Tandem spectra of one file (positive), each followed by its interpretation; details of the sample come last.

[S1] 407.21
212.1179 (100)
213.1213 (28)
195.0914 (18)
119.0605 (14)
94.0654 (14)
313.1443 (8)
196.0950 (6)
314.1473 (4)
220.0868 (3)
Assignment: Fragments with one fitting formula: 119.0605 C7H7N2+, 94.0654 C6H8N+. No formula scored well. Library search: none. Retention 4.2 min.

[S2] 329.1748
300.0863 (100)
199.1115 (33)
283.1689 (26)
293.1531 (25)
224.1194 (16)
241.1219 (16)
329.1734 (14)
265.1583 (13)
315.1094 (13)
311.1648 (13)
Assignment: No formula scored well. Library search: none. Retention 4.1 min.

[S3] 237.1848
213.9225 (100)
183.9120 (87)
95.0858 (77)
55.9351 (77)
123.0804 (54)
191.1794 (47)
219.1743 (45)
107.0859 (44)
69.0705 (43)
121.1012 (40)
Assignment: Fragments with one fitting formula: 123.0804 C8H11O+, 107.0859 C8H11+, 95.0858 C7H11+, 69.0705 C5H9+. No formula scored well. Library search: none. Retention 4.2 min.

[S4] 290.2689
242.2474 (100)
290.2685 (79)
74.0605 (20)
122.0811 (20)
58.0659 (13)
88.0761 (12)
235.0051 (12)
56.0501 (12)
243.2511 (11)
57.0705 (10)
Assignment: Fragments with one fitting formula: 122.0811 C4H12NO3+, 88.0761 C4H10NO+, 74.0605 C3H8NO+, 57.0705 C4H9+. No formula scored well. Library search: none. Retention 4.4 min.

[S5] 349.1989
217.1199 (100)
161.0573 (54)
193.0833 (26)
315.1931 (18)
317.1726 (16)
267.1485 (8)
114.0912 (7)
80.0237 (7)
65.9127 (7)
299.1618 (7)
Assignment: Fragments with one fitting formula: 114.0912 C6H12NO+. No formula scored well. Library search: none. Retention 4.3 min.

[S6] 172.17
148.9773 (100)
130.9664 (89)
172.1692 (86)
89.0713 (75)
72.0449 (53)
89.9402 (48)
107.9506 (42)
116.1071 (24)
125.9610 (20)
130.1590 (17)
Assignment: Fragments with one fitting formula: 130.1590 C8H20N+, 116.1071 C6H14NO+, 72.0449 C3H6NO+. No formula scored well. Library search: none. Retention 4.1 min.

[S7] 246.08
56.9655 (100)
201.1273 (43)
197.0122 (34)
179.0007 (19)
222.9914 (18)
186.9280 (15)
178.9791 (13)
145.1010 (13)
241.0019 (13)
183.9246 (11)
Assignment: No formula scored well. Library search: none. Retention 4.2 min.

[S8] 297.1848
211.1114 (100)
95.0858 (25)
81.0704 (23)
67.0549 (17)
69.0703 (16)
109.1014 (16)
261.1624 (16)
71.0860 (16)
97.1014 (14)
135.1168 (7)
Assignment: Fragments with one fitting formula: 135.1168 C10H15+, 109.1014 C8H13+, 97.1014 C7H13+, 95.0858 C7H11+, 81.0704 C6H9+, 71.0860 C5H11+, 69.0703 C5H9+, 67.0549 C5H7+. No formula scored well. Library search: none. Retention 4.2 min.

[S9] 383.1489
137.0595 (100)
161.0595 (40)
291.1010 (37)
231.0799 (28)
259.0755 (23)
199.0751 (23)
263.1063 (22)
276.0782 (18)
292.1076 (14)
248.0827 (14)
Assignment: No formula scored well. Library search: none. Retention 4.4 min.

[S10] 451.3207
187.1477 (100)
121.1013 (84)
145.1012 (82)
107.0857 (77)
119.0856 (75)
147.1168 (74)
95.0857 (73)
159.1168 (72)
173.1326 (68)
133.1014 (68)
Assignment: Fragments with one fitting formula: 173.1326 C13H17+, 159.1168 C12H15+, 147.1168 C11H15+, 145.1012 C11H13+, 133.1014 C10H13+, 119.0856 C9H11+, 107.0857 C8H11+, 95.0857 C7H11+. No formula scored well. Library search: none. Retention 4.1 min.

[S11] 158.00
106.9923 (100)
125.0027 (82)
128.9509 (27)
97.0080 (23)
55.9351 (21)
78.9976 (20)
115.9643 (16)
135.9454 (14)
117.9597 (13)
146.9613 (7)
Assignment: Likely inorganic or metal-containing ion. Retention 4.3 min.

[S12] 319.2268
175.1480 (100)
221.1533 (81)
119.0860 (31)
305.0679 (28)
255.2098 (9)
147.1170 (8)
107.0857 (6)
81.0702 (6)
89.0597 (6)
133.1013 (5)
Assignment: Fragments with one fitting formula: 147.1170 C11H15+, 133.1013 C10H13+, 119.0860 C9H11+, 107.0857 C8H11+, 89.0597 C4H9O2+, 81.0702 C6H9+. No formula scored well. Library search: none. Retention 4.2 min.

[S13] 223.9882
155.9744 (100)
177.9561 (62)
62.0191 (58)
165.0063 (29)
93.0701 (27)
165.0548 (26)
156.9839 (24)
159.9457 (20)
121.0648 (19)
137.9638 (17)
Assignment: Likely inorganic or metal-containing ion. Retention 4.5 min.

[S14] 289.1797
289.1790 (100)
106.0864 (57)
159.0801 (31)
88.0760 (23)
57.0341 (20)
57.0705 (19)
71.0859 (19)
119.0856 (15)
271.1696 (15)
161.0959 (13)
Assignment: Fragments with one fitting formula: 161.0959 C11H13O+, 119.0856 C9H11+, 88.0760 C4H10NO+, 71.0859 C5H11+, 57.0705 C4H9+. No formula scored well. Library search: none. Retention 4.3 min.

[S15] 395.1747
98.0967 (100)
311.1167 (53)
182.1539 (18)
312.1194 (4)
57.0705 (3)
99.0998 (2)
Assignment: Fragments with one fitting formula: 98.0967 C6H12N+. No formula scored well. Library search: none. Retention 4.2 min.

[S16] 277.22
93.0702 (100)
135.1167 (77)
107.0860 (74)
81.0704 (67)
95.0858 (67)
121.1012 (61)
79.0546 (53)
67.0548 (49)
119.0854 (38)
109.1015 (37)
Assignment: Fragments with one fitting formula: 67.0548 C5H7+. No formula scored well. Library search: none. Retention 4.2 min.

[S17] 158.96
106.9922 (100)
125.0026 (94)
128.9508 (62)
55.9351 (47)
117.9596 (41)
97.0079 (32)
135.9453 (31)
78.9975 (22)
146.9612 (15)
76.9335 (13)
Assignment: Reads as calcium adduct ion (CaC4H2NO2Na+). Retention 4.5 min.

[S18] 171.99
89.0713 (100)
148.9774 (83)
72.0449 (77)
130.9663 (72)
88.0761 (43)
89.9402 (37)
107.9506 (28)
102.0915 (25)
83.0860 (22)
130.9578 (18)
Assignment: Likely inorganic or metal-containing ion. Retention 4.4 min.

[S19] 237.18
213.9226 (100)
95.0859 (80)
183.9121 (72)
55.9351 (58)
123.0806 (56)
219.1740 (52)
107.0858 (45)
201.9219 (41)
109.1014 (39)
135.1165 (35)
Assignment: No formula scored well. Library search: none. Retention 4.4 min.

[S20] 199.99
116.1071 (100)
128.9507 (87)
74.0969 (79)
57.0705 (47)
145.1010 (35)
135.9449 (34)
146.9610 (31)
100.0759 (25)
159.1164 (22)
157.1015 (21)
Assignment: Reads as iron adduct ion (FeC4H13O3Cl+). This scan alone may not settle the call. Retention 4.1 min.

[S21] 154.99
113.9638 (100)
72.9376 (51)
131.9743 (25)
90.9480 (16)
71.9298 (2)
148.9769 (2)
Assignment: Likely inorganic or metal-containing ion. Retention 4.1 min.

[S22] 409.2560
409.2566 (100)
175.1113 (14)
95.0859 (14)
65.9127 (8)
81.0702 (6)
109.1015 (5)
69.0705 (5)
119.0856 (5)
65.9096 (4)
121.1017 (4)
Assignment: Fragments with one fitting formula: 119.0856 C9H11+, 109.1015 C8H13+, 95.0859 C7H11+, 81.0702 C6H9+, 69.0705 C5H9+. No formula scored well. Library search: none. Retention 4.2 min.

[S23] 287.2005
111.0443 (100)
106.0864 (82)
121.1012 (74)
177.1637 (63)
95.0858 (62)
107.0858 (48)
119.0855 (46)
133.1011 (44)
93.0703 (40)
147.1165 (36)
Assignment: Fragments with one fitting formula: 147.1165 C11H15+, 133.1011 C10H13+, 119.0855 C9H11+, 111.0443 C6H7O2+, 107.0858 C8H11+, 95.0858 C7H11+, 93.0703 C7H9+. No formula scored well. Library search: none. Retention 4.3 min.

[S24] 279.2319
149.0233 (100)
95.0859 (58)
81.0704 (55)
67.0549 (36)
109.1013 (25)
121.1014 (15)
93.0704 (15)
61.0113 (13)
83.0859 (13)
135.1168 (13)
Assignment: Fragments with one fitting formula: 135.1168 C10H15+, 109.1013 C8H13+, 95.0859 C7H11+, 93.0704 C7H9+, 83.0859 C6H11+, 81.0704 C6H9+. No formula scored well. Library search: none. Retention 4.1 min.

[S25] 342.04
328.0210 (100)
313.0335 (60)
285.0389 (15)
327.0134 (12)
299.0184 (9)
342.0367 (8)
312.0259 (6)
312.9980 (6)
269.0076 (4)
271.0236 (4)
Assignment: Reads as iron adduct ion (FeC13H18O7+). Retention 4.1 min.

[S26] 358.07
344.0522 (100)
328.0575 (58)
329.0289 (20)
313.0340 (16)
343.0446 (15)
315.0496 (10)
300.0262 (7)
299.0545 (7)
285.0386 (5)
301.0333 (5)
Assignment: Reads as iron adduct ion (FeC14H22O7+). Retention 4.2 min.

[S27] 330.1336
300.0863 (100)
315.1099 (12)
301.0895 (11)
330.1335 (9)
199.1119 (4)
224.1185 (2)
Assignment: No formula scored well. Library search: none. Retention 4.1 min.

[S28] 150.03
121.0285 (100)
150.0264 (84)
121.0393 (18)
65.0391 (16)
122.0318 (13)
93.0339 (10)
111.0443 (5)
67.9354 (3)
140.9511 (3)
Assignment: Fragments with one fitting formula: 93.0339 C6H5O+. No formula scored well. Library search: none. Retention 4.2 min.

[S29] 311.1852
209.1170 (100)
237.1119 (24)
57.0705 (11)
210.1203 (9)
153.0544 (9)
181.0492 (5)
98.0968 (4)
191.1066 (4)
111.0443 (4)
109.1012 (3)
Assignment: Fragments with one fitting formula: 153.0544 C8H9O3+, 57.0705 C4H9+. No formula scored well. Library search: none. Retention 4.5 min.

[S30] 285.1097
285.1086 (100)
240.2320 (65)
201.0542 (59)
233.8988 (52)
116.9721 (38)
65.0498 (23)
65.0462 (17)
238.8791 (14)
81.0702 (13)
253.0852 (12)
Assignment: Fragments with one fitting formula: 81.0702 C6H9+. No formula scored well. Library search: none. Retention 4.4 min.

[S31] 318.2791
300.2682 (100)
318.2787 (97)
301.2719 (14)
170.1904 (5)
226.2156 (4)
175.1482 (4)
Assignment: No formula scored well. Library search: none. Retention 4.5 min.

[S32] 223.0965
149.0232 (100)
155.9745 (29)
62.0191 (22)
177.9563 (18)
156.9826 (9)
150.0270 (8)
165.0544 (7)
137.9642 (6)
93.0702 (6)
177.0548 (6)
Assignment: Fragments with one fitting formula: 149.0232 C8H5O3+, 93.0702 C7H9+. Often a marker: 149.0232 (phthalate); isomers are possible. No formula scored well. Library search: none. Retention 4.2 min.

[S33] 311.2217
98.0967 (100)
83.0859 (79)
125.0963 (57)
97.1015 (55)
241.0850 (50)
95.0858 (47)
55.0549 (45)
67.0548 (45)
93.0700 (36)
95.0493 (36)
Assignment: Fragments with one fitting formula: 125.0963 C8H13O+, 98.0967 C6H12N+, 97.1015 C7H13+, 95.0858 C7H11+, 95.0493 C6H7O+, 93.0700 C7H9+, 83.0859 C6H11+, 67.0548 C5H7+. No formula scored well. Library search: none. Retention 4.4 min.

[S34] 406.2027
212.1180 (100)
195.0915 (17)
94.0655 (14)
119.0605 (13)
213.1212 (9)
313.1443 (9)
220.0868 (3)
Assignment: Fragments with one fitting formula: 119.0605 C7H7N2+, 94.0655 C6H8N+. No formula scored well. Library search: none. Retention 4.1 min.

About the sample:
Source: Euphorbiaceae
Mass spectrometer: Q-Exactive Plus
Preparation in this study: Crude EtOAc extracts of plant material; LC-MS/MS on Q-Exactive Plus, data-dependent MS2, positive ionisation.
Sample metadata: method: Q-Exactive Plus, ddMS2, positive mode; setting: New Caledonia; material: plant crude extract; extract: ethyl acetate
Title: New Caledonian Euphorbiaceae part2
Repository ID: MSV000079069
